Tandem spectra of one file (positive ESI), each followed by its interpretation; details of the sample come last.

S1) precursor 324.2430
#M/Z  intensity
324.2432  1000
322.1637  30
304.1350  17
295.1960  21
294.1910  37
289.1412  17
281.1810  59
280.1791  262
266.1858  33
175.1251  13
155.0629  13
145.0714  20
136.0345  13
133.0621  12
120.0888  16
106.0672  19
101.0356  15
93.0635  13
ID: [M+H]+ of C21H29N3, probably 4-[4-(diethylamino)benzenecarboximidoyl]-N,N-diethylaniline, CCN(CC)c1ccc(C(=N)c2ccc(N(CC)CC)cc2)cc1. Estimated probability 0.71. Retention 945 s.
Ranked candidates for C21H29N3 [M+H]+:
  4-[4-(diethylamino)benzenecarboximidoyl]-N,N-diethylaniline, CCN(CC)c1ccc(C(=N)c2ccc(N(CC)CC)cc2)cc1 0.71
  something else 0.29

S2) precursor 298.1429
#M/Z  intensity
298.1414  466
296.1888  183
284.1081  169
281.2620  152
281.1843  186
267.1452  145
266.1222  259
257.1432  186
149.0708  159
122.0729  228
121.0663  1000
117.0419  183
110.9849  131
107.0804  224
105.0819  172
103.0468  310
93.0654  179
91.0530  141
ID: Tentative composition C18H20NO3+. This scan alone may not settle the call. Retention 957 s.

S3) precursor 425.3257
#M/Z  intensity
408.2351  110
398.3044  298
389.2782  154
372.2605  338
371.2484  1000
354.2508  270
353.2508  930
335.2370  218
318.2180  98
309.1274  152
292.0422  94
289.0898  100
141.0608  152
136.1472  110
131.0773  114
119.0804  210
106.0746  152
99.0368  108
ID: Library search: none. Formula: undetermined. Retention 948 s.

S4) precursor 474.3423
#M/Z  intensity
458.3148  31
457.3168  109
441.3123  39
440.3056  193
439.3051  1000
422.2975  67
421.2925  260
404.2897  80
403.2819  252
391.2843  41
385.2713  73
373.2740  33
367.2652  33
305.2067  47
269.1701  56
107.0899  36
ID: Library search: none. Formula: undetermined. Neutral losses: NH3 to 457.3168, H2O + NH3 to 439.3051. Retention 963 s.

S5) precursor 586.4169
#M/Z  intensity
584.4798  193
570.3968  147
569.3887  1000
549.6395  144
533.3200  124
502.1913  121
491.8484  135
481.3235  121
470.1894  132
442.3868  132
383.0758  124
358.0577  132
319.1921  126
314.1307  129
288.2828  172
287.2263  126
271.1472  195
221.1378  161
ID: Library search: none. Candidate ion formulas, none certain: C28H60NO11+, score 0.20; C34H56N3O5+, score 0.11. Neutral losses: NH3 to 569.3887. Retention 954 s.

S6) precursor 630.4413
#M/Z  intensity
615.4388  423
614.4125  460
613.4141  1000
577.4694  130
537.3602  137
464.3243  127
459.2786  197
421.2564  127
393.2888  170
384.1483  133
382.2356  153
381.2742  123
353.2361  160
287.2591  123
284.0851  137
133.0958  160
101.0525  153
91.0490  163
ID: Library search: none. Candidate ion formulas, none certain: C36H60N3O6+, score 0.13. Neutral losses: NH3 to 613.4141. Retention 960 s.

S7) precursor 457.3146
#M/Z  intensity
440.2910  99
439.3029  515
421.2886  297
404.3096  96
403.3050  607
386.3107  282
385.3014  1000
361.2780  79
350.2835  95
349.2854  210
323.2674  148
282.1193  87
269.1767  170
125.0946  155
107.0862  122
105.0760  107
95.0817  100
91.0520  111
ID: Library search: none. Candidate ion formulas, none certain: C24H42N4NaO3+, score 0.25. Neutral losses: H2O to 439.3029, 2 H2O to 421.2886. Small ions: 107.0862 C8H11+. Retention 962 s.

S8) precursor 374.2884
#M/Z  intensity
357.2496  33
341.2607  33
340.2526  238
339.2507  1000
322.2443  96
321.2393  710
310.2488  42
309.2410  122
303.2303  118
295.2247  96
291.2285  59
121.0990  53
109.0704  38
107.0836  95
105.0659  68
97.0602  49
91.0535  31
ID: Tentative composition C20H40NO5+. Estimated probability 0.57. Retention 966 s.

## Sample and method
Organism or sample type: Bacteria (unidentified marine isolate)
Acquired on: micrOTOF-Q II
Method: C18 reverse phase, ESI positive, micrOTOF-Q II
Extract: ethyl acetate
Insecticidal activity class: C
Medium: A1 liquid medium
Material: bacterial culture extract
Title: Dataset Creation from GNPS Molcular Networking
